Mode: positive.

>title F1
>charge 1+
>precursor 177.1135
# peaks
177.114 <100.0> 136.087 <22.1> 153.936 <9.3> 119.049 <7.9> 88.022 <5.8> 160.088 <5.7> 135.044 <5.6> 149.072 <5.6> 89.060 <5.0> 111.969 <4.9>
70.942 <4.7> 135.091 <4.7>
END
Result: Losses from the precursor: NH3 to 160.088. Peaks explained: 160.088 C9H10N3+, 136.087 C7H10N3+, 135.091 C8H11N2+. Ion formula C9H13N4+; adduct and structure open. Retention 8.7 min.

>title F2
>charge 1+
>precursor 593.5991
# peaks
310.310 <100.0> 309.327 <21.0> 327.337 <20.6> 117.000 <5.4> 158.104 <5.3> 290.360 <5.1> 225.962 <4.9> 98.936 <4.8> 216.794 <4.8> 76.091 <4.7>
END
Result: Peaks explained: 327.337 C20H43N2O+, 310.310 C20H40NO+, 309.327 C20H41N2+. [M+H]+ of C38H76N2O2; probably CCCCCCCCCCCCCCCCCC(=O)NCCNC(=O)CCCCCCCCCCCCCCCCC or a near isomer. Likely class: Fatty Acyls. Confidence 0.73. Retention 8.9 min.
Candidates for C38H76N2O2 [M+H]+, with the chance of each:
CCCCCCCCCCCCCCCCCC(=O)NCCNC(=O)CCCCCCCCCCCCCCCCC: 73%
none of these: 27%

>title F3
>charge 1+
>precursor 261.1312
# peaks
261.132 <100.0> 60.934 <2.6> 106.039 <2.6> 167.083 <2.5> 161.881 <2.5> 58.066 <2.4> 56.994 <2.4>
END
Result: Best ion formula, uncertain: C10H22NaO6+. This ion alone may not settle the call. Retention 8.9 min.

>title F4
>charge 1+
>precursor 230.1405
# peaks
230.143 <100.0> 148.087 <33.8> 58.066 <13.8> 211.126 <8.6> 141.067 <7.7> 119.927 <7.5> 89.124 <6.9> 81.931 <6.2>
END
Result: No confident formula. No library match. Retention 9.1 min.

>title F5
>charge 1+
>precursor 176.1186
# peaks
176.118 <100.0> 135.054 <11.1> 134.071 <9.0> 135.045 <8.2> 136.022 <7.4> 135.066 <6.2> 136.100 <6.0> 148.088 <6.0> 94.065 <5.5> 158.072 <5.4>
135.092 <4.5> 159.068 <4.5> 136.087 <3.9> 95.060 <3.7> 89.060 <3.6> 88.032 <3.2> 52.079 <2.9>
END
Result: Losses from the precursor: C2H4 to 148.088, C3H6 to 134.071. Ion formula C10H14N3+; adduct and structure open. This scan alone may not settle the call. Retention 9.2 min.

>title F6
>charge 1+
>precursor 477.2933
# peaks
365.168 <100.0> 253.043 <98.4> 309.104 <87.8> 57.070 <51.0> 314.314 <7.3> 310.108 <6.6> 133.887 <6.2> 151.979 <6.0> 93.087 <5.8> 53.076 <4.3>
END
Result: Assigned ions: 365.168 C20H27FO3P+, 309.104 C16H19FO3P+, 57.070 C4H9+. Best ion formula, uncertain: C28H43FO3P+. Confidence 0.62. Retention 9.5 min.
Candidates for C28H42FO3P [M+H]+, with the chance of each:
CC(C)(C)c1ccc(OP(=O)(F)Oc2ccc(C(C)(C)C)cc2C(C)(C)C)c(C(C)(C)C)c1: 49%
none of these: 51%

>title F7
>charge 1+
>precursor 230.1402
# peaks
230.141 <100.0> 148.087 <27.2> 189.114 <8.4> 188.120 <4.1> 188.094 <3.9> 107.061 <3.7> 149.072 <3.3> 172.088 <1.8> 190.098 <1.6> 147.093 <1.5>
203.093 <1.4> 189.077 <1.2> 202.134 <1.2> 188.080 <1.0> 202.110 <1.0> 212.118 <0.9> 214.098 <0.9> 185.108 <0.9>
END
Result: Ion formula C12H16N5+; adduct and structure open. Likely class: Diazines. This scan alone may not settle the call. Confidence 0.97. Retention 11.7 min.

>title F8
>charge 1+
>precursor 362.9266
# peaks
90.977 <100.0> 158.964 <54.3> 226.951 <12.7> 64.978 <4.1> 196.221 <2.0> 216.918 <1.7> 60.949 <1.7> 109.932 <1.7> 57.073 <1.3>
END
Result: Likely salt cluster ion: C5H5O10Na6+. Confidence 0.94. Retention 11.8 min.

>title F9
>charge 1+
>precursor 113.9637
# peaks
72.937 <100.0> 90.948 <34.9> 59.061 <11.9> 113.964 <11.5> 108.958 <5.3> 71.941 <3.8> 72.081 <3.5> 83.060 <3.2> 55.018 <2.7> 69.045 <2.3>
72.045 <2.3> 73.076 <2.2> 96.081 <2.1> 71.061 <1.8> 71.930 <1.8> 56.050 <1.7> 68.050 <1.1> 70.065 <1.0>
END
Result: Likely iron adduct ion: FeC2H4NO+. Confidence 0.97. Retention 11.8 min.

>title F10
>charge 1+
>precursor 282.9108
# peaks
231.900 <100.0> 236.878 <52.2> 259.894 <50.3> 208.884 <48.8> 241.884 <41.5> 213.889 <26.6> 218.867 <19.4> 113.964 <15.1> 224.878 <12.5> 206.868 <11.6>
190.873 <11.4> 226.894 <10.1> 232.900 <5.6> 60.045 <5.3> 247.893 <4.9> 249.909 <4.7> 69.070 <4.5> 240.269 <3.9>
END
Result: Reads as inorganic or metal-containing ion. Confidence 0.80. Retention 11.9 min.

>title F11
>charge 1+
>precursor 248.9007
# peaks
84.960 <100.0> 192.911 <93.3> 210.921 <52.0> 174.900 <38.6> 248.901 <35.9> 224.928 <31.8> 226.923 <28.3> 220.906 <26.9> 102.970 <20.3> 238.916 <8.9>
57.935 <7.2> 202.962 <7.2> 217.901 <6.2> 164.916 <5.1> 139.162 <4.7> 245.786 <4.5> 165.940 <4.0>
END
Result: Reads as inorganic or metal-containing ion. Confidence 0.80. Retention 12.0 min.

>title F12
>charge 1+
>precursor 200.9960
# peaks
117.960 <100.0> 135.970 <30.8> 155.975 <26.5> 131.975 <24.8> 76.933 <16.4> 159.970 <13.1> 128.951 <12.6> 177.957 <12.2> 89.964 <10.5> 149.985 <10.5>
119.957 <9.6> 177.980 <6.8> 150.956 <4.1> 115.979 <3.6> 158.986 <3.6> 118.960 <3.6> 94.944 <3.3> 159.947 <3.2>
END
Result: Reads as inorganic or metal-containing ion. Confidence 0.80. Retention 12.0 min.

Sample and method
Acquired on: Q Exactive
Method: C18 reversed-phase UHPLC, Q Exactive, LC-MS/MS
Run type: blank
Dataset: ONR - Primary - Standards
Tags: metabolomics, ONR, SEED, Standards
